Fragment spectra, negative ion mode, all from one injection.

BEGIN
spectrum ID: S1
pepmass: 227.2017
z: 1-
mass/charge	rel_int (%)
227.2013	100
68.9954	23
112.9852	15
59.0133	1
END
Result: Ion formula C14H27O2-; adduct and structure open. This scan alone may not settle the call. Elutes at 61 s. Collision energy 35.

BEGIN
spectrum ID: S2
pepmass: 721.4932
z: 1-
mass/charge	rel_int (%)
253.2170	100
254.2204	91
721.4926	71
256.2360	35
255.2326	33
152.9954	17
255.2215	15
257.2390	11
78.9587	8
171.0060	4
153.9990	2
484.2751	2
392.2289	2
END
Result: Ion formula C38H72O10P-; adduct and structure open. What was isolated is the M+2 isotope of that ion. Elutes at 59 s. Collision energy 35.

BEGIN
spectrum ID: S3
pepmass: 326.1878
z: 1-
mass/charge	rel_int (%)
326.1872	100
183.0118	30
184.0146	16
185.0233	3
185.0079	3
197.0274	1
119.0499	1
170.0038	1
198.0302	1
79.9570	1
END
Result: Tentatively 4-dodecan-6-ylbenzenesulfonic acid, CCCCCCC(CCCCC)c1ccc(S(=O)(=O)O)cc1 or a related isomer (C18H30O3S, [M-H]-). Class: Benzene and substituted derivatives. What was isolated is the M+1 isotope of that ion. Elutes at 55 s. Collision energy 35.

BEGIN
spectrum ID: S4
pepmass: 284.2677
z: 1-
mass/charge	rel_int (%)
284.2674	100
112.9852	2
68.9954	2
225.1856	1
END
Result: Ion formula C18H35O2-; adduct and structure open. What was isolated is the M+1 isotope of that ion. Elutes at 63 s. Collision energy 35.

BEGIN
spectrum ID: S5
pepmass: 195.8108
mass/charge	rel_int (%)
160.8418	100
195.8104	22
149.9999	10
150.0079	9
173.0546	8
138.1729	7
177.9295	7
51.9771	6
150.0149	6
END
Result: Likely inorganic or metal-containing ion. Elutes at 60 s. Collision energy 35.

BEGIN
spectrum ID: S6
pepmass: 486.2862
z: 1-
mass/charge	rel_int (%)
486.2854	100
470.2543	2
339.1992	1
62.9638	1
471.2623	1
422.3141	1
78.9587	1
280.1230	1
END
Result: Ion formula probably C29H42O4P-. What was isolated is the M+1 isotope of that ion. Elutes at 54 s. Collision energy 35.

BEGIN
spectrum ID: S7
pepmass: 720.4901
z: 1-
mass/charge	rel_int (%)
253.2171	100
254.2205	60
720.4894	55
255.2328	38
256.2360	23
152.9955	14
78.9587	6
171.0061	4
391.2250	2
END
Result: Ion formula probably C38H72O10P-. Elutes at 58 s. Collision energy 35.

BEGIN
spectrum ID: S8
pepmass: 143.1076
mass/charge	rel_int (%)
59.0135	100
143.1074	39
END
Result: Likely formula C8H16O2 ([M-H]-, ion C8H15O2-). This scan alone may not settle the call. Elutes at 57 s. Collision energy 35.
Ranked candidates for C8H16O2 [M-H]-: 0.22 Hexyl acetate, CCCCCCOC(C)=O; 0.78 something else
Peak assignments: 59.0135 C2H3O2- loss of C6H12; 143.1074 precursor

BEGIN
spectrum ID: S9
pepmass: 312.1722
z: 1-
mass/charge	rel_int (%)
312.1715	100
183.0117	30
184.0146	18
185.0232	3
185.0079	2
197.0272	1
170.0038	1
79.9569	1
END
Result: Likely formula C17H28O3S ([M-H]-, ion C17H27O3S-). Class: Benzene and substituted derivatives. What was isolated is the M+1 isotope of that ion. Elutes at 55 s. Collision energy 35.

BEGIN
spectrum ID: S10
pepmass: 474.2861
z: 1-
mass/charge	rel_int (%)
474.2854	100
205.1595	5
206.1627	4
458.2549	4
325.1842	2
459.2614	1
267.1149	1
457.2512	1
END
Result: Ion formula probably C27H40NO6-. This scan alone may not settle the call. Elutes at 54 s. Collision energy 35.

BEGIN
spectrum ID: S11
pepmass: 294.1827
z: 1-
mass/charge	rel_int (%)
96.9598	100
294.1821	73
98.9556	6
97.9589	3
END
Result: Tentatively 11-methyltridecyl hydrogen sulfate, CCC(C)CCCCCCCCCCOS(=O)(=O)O or a related isomer (C14H30O4S, [M-H]-). Class: Organic sulfuric acids and derivatives. What was isolated is the M+1 isotope of that ion. Elutes at 55 s. Collision energy 35.

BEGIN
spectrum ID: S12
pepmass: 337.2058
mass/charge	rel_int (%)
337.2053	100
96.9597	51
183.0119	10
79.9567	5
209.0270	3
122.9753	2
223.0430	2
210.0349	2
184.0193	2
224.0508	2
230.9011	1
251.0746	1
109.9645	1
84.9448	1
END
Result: Likely 2-tetradecoxyethyl hydrogen sulfate, CCCCCCCCCCCCCCOCCOS(=O)(=O)O or a close isomer (C16H34O5S, [M-H]-). Class: Organic sulfuric acids and derivatives. Elutes at 56 s. Collision energy 35.
Ranked candidates for C16H34O5S [M-H]-: 0.77 2-tetradecoxyethyl hydrogen sulfate, CCCCCCCCCCCCCCOCCOS(=O)(=O)O; 0.23 something else
Peak assignments: 96.9597 HO4S-; 122.9753 C2H3O4S-; 337.2053 precursor

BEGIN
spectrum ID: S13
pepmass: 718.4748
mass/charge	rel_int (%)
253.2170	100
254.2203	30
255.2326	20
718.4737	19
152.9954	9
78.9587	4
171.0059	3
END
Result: Ion formula probably C38H70O10P-. Elutes at 58 s. Collision energy 35.

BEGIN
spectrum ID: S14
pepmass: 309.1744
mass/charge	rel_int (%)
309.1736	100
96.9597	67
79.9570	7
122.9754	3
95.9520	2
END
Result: Likely C12-ae1s (tentative), CCCCCCCCCCCCOCCOS(=O)(=O)O or a close isomer (C14H30O5S, [M-H]-). Class: Organic sulfuric acids and derivatives. Elutes at 55 s. Collision energy 35.
Ranked candidates for C14H30O5S [M-H]-: 0.81 C12-ae1s (tentative), CCCCCCCCCCCCOCCOS(=O)(=O)O; 0.19 something else
Peak assignments: 96.9597 HO4S-; 309.1736 precursor

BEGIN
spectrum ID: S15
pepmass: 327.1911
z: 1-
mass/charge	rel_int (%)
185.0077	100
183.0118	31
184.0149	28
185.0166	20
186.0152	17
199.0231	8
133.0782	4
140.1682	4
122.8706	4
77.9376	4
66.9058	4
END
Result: Ion formula probably C18H29O3S-. What was isolated is the M+2 isotope of that ion. The spectrum may be mixed. Elutes at 59 s. Collision energy 35.

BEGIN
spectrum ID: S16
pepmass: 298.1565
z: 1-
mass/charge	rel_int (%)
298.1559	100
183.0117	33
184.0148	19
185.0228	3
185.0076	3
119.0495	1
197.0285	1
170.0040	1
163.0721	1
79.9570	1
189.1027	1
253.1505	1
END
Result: Likely formula C16H26O3S ([M-H]-, ion C16H25O3S-). Class: Benzene and substituted derivatives. What was isolated is the M+1 isotope of that ion. Elutes at 57 s. Collision energy 35.

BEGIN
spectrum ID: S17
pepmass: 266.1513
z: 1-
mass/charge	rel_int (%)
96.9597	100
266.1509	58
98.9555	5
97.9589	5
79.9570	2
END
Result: Likely Dodecyl sulfate, CCCCCCCCCCCCOS(=O)(=O)O or a close isomer (C12H26O4S, [M-H]-). Class: Organic sulfuric acids and derivatives. What was isolated is the M+1 isotope of that ion. Elutes at 55 s. Collision energy 35.

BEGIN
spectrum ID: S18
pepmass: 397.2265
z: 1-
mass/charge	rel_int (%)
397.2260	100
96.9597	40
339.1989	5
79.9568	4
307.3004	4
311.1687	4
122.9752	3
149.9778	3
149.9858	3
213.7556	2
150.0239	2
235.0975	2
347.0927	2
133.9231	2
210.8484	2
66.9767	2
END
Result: Likely 2-tetradecoxyethyl hydrogen sulfate, CCCCCCCCCCCCCCOCCOS(=O)(=O)O or a close isomer (C16H34O5S, [M+CH3COO]-). Class: Organic sulfuric acids and derivatives. Another ion of the same compound would help confirm this. Elutes at 58 s. Collision energy 35.
Peak assignments: 96.9597 HO4S-; 122.9752 C2H3O4S-; 311.1687 C17H27O3S- loss of CH10O4; 397.2260 precursor

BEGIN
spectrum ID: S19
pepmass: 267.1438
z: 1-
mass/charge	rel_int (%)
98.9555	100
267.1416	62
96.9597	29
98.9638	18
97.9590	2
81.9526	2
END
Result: Likely inorganic or metal-containing ion. Elutes at 56 s. Collision energy 35.

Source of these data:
Organism: Vibrio cholerae
Instrument: Thermo Fusion Orbitrap
Sample: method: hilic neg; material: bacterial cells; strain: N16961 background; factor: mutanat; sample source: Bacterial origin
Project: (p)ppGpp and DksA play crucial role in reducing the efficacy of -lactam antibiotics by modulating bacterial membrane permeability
